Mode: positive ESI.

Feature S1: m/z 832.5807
> x:146.982, int:0.58, assignment:C2H5NaO4P+
> x:517.270, int:0.04, assignment:C27H43NaO6P+
> x:627.535, int:0.31, assignment:C41H71O4+
> x:649.517, int:1.00
> x:773.510, int:0.25, assignment:C43H75NaO8P+
> x:832.583, int:0.07, assignment:precursor
Annotation: Tentatively the lipid PC 38:4 (C46H84NO8P, [M+Na]+). (p = 0.50). Retention time: 20.1 min.

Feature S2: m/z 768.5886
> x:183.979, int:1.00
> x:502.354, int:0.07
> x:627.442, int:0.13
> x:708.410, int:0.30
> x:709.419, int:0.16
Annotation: Tentative composition C44H83NO7P+. This scan alone may not settle the call. (p = 0.79). Retention time: 20.2 min.

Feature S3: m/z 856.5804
> x:146.982, int:0.38, assignment:C2H5NaO4P+
> x:513.238, int:0.05, assignment:C27H39NaO6P+
> x:651.535, int:0.21, assignment:C43H71O4+
> x:673.516, int:1.00
> x:797.510, int:0.14, assignment:C45H75NaO8P+
Annotation: Tentatively the lipid PC 40:6 (C48H84NO8P, [M+Na]+). (p = 0.61). Retention time: 20.2 min.

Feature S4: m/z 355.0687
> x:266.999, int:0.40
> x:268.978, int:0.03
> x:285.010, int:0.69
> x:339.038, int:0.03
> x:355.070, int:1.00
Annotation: Likely siloxane background ion. (p = 0.95). Retention time: 20.2 min.

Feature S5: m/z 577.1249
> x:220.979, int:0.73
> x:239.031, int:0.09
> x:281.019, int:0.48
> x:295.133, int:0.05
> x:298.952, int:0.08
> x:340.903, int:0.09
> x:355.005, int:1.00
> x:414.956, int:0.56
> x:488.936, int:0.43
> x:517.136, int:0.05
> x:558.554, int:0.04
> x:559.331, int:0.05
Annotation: Likely siloxane background ion. This scan alone may not settle the call. (p = 0.93). Retention time: 20.2 min.

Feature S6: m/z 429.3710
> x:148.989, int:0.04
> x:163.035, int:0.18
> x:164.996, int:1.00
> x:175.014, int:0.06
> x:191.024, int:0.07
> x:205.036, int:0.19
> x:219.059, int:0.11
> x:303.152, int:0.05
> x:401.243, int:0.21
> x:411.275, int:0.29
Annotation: The ion is C29H49O2+. This scan alone may not settle the call. Some main peaks are unassigned, so the spectrum may be mixed. Retention time: 20.6 min.

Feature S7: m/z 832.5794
> x:146.982, int:0.39, assignment:C2H5NaO4P+
> x:341.305, int:0.07, assignment:C21H41O3+
> x:489.238, int:0.05, assignment:C25H39NaO6P+
> x:627.535, int:0.16, assignment:C41H71O4+
> x:649.517, int:1.00
> x:773.510, int:0.19, assignment:C43H75NaO8P+
> x:832.583, int:0.05, assignment:precursor
Annotation: Tentatively the lipid PC 38:4 (C46H84NO8P, [M+Na]+). (p = 0.50). Retention time: 20.6 min.

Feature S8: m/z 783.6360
> x:184.049, int:1.00
> x:599.546, int:0.06
> x:600.534, int:0.05, assignment:C39H70NO3+
> x:723.501, int:0.37
> x:724.500, int:0.28
> x:765.607, int:0.20
Annotation: Likely the lipid SM 40:3;O2 (C45H87N2O6P, [M+H]+). This scan alone may not settle the call. (p = 0.80). Retention time: 20.7 min.

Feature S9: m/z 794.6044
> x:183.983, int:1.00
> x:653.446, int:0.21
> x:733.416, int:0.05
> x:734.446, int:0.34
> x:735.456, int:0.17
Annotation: Tentative composition C46H85NO7P+. Some main peaks are unassigned, so the spectrum may be mixed. Retention time: 20.8 min.

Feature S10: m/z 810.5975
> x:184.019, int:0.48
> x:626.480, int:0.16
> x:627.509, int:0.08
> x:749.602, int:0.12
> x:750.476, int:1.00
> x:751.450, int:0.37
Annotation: Tentative composition C46H85NO8P+. Some main peaks are unassigned, so the spectrum may be mixed. Retention time: 20.8 min.

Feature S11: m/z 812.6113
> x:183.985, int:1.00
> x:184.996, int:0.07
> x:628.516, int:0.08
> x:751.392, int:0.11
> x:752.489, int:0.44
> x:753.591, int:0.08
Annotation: Tentative composition C46H87NO8P+. This scan alone may not settle the call. Some main peaks are unassigned, so the spectrum may be mixed. Retention time: 20.9 min.

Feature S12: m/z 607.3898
> x:439.203, int:0.27, assignment:C26H32O4P+
> x:495.266, int:1.00, assignment:C30H40O4P+
> x:551.328, int:0.22, assignment:C34H48O4P+
Annotation: Ion C38H56O4P+, likely [M+H]+ of C38H55O4P; structure open. (p = 0.88). Retention time: 21.1 min.
Structure candidates for C38H55O4P [M+H]+, most likely first: 16% CC(C)(C)c1ccc(OP(=O)(Oc2ccc(C(C)(C)C)cc2C(C)(C)C)Oc2ccc(C(C)(C)C)cc2C(C)(C)C)cc1 (in silico) | 4% (2-tert-butylphenyl) bis(2,4-ditert-butylphenyl) phosphate, CC(C)(C)c1ccc(OP(=O)(Oc2ccccc2C(C)(C)C)Oc2ccc(C(C)(C)C)cc2C(C)(C)C)c(C(C)(C)C)c1 | 80% something else

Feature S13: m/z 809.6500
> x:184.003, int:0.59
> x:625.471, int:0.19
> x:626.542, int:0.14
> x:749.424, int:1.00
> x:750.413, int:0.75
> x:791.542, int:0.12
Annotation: Tentative composition C47H90N2O6P+. This scan alone may not settle the call. Some main peaks are unassigned, so the spectrum may be mixed. Retention time: 21.2 min.

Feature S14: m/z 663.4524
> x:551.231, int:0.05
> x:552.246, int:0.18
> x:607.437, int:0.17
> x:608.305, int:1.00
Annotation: The ion is C42H64O4P+. This scan alone may not settle the call. Some main peaks are unassigned, so the spectrum may be mixed. Retention time: 21.2 min.

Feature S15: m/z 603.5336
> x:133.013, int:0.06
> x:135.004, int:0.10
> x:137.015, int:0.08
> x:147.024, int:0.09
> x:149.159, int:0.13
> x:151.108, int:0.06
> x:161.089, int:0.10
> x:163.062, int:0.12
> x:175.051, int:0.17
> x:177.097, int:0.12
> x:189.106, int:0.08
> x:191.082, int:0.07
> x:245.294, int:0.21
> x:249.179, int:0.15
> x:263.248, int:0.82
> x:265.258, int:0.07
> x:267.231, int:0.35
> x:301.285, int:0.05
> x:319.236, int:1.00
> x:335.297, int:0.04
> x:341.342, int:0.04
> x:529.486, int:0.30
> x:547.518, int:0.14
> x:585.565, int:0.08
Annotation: Tentative composition C39H71O4+. This scan alone may not settle the call. Some main peaks are unassigned, so the spectrum may be mixed. Retention time: 21.2 min.

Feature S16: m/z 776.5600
> x:184.019, int:0.05
> x:385.199, int:0.34
> x:392.230, int:1.00
> x:651.468, int:0.05
> x:652.471, int:0.05, assignment:C37H67NO6P+
> x:758.452, int:0.12
Annotation: The ion is C45H79NO7P+. This scan alone may not settle the call. (p = 0.97). Retention time: 21.4 min.

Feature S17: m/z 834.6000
> x:146.982, int:0.44, assignment:C2H5NaO4P+
> x:629.551, int:0.25, assignment:C41H73O4+
> x:651.532, int:1.00
> x:775.525, int:0.51, assignment:C43H77NaO8P+
> x:834.599, int:0.27, assignment:precursor
Annotation: Tentative composition C46H86NNaO8P+. (p = 0.59). Retention time: 21.4 min.

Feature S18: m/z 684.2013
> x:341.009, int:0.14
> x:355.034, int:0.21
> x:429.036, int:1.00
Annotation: Likely siloxane background ion. This scan alone may not settle the call. (p = 0.93). Retention time: 21.5 min.

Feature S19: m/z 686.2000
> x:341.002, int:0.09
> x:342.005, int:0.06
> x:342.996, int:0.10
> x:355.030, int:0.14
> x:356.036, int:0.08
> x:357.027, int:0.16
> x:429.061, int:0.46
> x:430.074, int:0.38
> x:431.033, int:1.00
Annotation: Likely siloxane background ion. This scan alone may not settle the call. (p = 0.93). Retention time: 21.5 min.

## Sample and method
Mass spectrometer: LTQ Velos ETD
Preparation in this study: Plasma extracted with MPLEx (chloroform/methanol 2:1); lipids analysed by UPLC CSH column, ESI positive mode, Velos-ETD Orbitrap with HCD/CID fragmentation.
Run type: pooled QC
Method: LC-MS/MS lipidomics, positive mode
Title: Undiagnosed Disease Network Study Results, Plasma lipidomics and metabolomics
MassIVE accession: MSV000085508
